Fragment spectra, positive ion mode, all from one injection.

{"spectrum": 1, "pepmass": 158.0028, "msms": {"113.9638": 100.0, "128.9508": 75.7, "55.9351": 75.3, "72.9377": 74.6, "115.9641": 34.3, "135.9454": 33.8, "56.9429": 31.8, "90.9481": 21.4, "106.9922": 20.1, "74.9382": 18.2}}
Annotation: Likely inorganic or metal-containing ion. (p = 0.80). RT = 6.7 min

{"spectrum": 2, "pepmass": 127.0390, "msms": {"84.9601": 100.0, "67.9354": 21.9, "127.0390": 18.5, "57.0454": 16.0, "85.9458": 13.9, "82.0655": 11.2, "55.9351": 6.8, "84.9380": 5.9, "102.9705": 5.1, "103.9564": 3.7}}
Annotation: Tentative composition C6H7O3+. The call may need more than this one scan. Some main peaks are unassigned, so the spectrum may be mixed. RT = 6.7 min

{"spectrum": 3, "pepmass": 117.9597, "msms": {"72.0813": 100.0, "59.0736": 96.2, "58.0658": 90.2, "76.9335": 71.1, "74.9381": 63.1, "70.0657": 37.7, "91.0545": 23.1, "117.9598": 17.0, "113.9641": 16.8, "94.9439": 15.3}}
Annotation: Formula: undetermined. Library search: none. RT = 6.7 min

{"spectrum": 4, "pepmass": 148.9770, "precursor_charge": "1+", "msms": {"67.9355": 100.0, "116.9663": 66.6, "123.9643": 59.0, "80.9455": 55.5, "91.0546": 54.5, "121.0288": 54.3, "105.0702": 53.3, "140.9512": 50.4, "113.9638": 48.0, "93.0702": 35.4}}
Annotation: Formula: undetermined. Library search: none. RT = 6.7 min

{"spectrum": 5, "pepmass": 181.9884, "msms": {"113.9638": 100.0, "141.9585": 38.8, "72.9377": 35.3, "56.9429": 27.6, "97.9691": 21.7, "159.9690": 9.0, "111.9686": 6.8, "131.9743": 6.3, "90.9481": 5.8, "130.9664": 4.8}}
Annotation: Likely inorganic or metal-containing ion. (p = 0.80). RT = 6.7 min

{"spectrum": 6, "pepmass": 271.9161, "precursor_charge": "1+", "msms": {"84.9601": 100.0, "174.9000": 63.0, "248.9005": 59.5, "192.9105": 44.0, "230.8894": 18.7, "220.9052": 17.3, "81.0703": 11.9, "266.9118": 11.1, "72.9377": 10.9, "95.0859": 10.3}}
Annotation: Likely inorganic or metal-containing ion. (p = 0.80). RT = 6.7 min

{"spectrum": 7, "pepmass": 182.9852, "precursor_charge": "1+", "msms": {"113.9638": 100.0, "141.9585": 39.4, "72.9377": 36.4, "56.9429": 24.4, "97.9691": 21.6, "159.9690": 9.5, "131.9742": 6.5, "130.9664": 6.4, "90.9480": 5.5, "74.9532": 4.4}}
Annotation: Likely inorganic or metal-containing ion. (p = 0.80). RT = 6.7 min

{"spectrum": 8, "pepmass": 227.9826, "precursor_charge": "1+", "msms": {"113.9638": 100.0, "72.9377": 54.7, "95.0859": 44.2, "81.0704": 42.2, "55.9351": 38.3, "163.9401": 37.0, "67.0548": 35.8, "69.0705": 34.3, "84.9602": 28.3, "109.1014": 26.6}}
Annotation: Reads as iron adduct ion (FeC6H8N2O4+). (p = 0.82). RT = 6.7 min

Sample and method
MS platform: Q Exactive
Method: C8 column, positive mode, Q Exactive
Run type: pooled QC
Study: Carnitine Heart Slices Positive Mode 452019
